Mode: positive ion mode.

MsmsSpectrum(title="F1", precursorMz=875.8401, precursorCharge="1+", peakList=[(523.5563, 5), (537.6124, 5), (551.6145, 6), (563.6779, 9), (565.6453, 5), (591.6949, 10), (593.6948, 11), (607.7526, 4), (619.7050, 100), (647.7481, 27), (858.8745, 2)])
Composition C57H111O5+; not identified further. A better scan would help confirm this. Some main peaks are unassigned, so the spectrum may be mixed. Elutes at 73.7 min.

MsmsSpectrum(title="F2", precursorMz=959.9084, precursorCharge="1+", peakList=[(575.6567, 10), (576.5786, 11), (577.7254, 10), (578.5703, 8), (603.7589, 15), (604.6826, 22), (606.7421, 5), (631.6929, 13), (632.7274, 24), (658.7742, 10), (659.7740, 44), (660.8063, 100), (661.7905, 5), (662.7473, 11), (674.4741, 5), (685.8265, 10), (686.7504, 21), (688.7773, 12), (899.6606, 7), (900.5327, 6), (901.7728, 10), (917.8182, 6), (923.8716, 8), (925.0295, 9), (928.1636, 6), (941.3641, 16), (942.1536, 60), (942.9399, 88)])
Tentative composition C61H119N2O5+. Another ion of the same compound would help confirm this. Elutes at 73.7 min.

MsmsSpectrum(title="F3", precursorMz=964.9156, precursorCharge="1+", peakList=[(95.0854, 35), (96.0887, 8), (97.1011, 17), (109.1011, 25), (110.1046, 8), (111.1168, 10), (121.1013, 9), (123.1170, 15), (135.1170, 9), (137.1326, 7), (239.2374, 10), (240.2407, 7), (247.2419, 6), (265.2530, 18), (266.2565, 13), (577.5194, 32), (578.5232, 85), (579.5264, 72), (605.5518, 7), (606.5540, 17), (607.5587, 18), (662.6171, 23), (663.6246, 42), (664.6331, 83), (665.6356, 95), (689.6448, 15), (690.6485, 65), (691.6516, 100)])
By mass alone: 137.1326 C10H17+, 135.1170 C10H15+, 123.1170 C9H15+, 121.1013 C9H13+, 111.1168 C8H15+, 109.1011 C8H13+, 97.1011 C7H13+, 95.0854 C7H11+. Elutes at 73.7 min.

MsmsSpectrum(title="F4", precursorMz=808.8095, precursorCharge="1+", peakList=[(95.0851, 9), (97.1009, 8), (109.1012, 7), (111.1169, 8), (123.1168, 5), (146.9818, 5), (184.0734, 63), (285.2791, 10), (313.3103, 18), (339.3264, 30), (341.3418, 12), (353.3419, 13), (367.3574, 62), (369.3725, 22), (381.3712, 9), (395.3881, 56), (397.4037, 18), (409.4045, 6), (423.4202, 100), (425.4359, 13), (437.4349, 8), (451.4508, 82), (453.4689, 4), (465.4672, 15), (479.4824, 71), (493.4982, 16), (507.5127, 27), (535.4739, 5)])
By mass alone: 123.1168 C9H15+, 111.1169 C8H15+, 109.1012 C8H13+, 97.1009 C7H13+, 95.0851 C7H11+. Elutes at 73.7 min.

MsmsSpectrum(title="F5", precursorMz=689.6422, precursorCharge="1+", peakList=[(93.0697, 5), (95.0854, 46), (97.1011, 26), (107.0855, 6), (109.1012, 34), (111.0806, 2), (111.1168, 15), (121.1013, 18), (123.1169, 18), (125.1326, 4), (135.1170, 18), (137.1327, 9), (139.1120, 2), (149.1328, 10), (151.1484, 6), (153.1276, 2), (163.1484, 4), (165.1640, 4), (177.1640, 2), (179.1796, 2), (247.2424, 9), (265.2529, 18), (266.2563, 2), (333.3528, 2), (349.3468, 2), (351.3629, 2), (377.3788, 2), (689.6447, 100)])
Tentative composition C45H85O4+. Elutes at 73.8 min.
Fragment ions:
- 93.0697: C7H9+
- 95.0854: C7H11+
- 97.1011: C7H13+
- 107.0855: C8H11+
- 109.1012: C8H13+
- 111.1168: C8H15+
- 121.1013: C9H13+
- 123.1169: C9H15+
- 125.1326: C9H17+
- 135.1170: C10H15+
- 137.1327: C10H17+
- 149.1328: C11H17+
- 151.1484: C11H19+
- 153.1276: C10H17O+
- 163.1484: C12H19+
- 165.1640: C12H21+
- 177.1640: C13H21+
- 179.1796: C13H23+
- 247.2424: C18H31+
- 265.2529: C18H33O+
- 351.3629: C24H47O+
- 377.3788: C26H49O+
- 689.6447: precursor

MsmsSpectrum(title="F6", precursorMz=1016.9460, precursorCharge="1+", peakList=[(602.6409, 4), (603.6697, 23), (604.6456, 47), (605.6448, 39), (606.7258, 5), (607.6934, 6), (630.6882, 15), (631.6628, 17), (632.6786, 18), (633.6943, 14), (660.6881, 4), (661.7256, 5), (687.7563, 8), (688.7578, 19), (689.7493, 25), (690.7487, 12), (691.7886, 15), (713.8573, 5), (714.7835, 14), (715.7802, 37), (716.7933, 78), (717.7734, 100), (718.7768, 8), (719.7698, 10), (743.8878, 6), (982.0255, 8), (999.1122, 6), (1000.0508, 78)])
Tentative composition C65H124NO6+. The selected precursor is its M+2 isotope peak. Elutes at 73.8 min.

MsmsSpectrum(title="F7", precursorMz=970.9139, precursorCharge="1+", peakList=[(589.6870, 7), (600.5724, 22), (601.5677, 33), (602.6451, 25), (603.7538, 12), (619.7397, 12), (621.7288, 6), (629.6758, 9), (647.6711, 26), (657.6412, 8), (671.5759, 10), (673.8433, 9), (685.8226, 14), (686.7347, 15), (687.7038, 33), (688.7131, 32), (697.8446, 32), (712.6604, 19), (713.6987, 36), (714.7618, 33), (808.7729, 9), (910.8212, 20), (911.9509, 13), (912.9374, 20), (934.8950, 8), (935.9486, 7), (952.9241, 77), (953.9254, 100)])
Ion C63H120NO5+, likely [M+H]+ of C63H119NO5; structure open. Elutes at 73.8 min.

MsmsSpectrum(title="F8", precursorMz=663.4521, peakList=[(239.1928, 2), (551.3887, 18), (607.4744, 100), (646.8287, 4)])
Composition C42H64O4P+; not identified further. A better scan would help confirm this. Elutes at 73.8 min.

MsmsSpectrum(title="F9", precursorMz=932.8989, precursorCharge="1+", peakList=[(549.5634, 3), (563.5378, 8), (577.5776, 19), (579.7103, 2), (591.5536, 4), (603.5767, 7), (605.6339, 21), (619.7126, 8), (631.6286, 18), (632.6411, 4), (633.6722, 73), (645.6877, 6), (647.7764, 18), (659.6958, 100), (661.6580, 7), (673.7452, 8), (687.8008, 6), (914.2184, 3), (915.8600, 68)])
Tentative composition C60H118NO5+. Elutes at 73.9 min.

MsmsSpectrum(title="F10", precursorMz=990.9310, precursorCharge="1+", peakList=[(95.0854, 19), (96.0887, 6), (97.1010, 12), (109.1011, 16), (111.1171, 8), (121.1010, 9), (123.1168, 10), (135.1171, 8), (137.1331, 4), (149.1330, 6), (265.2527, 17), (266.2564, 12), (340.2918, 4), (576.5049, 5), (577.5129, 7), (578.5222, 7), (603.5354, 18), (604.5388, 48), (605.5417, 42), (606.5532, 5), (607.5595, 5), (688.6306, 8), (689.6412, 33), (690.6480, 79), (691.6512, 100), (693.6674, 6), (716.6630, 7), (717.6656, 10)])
By mass alone: 149.1330 C11H17+, 135.1171 C10H15+, 123.1168 C9H15+, 121.1010 C9H13+, 111.1171 C8H15+, 109.1011 C8H13+, 97.1010 C7H13+, 95.0854 C7H11+. Elutes at 73.9 min.

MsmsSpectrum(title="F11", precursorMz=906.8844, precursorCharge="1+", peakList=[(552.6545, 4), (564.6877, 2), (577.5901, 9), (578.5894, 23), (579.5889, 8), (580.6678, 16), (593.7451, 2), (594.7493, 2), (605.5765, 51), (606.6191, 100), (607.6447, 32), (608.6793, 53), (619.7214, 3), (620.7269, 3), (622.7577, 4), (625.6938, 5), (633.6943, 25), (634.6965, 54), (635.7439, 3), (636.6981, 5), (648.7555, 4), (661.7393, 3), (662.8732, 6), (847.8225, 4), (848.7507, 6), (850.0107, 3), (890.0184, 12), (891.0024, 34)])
Tentative composition C58H116NO5+. Elutes at 73.9 min.

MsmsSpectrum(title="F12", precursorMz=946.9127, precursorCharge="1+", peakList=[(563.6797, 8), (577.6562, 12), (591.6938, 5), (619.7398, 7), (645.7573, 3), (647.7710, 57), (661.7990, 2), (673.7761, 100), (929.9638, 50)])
Tentative composition C61H120NO5+. A better scan would help confirm this. Elutes at 74.0 min.

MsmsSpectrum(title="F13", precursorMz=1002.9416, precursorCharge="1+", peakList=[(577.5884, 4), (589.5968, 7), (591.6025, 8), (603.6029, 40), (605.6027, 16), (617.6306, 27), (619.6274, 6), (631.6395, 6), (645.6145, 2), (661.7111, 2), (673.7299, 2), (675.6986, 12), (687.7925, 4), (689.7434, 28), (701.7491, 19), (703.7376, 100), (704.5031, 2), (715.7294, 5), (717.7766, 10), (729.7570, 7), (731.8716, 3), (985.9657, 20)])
Tentative composition C64H124NO6+. Elutes at 74.0 min.

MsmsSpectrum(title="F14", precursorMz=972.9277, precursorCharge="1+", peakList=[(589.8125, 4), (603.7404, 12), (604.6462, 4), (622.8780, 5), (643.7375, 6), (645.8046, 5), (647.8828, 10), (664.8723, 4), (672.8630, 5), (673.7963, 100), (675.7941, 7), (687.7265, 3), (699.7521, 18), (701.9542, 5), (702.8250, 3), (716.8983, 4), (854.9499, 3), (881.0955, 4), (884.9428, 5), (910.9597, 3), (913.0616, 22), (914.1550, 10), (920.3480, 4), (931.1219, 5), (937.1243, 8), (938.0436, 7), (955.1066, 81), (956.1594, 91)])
Tentative composition C63H122NO5+. A better scan would help confirm this. Elutes at 74.0 min.

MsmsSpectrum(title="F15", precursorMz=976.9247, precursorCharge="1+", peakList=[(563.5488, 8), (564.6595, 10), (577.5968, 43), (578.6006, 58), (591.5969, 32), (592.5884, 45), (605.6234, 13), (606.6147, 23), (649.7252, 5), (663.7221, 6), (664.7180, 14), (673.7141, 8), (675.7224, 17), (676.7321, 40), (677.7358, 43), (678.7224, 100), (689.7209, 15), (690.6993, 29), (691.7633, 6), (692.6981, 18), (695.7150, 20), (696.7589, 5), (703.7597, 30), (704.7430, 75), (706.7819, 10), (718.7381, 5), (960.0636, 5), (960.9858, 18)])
Tentative composition C62H122NO6+. Elutes at 74.1 min.

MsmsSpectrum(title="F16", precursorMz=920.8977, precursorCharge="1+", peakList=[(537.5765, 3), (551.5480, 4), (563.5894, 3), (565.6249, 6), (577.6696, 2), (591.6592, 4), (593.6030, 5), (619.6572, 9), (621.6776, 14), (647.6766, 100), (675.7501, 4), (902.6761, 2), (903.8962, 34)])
Tentative composition C59H118NO5+. Elutes at 74.1 min.

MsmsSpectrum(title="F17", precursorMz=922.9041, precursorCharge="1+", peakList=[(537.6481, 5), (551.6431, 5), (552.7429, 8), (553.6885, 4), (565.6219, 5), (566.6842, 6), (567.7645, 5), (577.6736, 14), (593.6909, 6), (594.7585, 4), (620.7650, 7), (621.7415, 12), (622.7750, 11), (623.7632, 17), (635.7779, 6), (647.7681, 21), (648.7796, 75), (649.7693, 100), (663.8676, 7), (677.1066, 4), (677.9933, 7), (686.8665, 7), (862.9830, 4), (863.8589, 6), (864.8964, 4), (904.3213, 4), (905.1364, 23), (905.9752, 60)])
Tentative composition C59H118NO5+. The selected precursor is its M+2 isotope peak. Elutes at 74.1 min.

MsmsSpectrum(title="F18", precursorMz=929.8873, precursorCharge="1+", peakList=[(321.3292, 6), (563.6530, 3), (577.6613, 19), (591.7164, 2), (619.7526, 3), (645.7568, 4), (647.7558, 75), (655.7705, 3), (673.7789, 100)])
Tentative composition C61H117O5+. A better scan would help confirm this. Elutes at 74.1 min.

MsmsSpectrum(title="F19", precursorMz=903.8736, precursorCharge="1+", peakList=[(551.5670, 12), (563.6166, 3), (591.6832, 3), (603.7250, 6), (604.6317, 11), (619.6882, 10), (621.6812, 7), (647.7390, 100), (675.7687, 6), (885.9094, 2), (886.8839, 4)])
Tentative composition C59H115O5+. A better scan would help confirm this. Elutes at 74.2 min.

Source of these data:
Organism or sample type: Homo sapiens
Mass spectrometer: LTQ Orbitrap Velos
Study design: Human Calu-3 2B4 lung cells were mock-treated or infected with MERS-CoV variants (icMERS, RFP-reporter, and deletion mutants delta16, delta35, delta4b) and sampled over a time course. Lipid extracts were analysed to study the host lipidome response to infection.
Sample metadata: treatment: MERS-CoV expressing RFP infection; method: lipidomics, positive mode; material: Calu-3 2B4 cells; time: 3 hours
Study: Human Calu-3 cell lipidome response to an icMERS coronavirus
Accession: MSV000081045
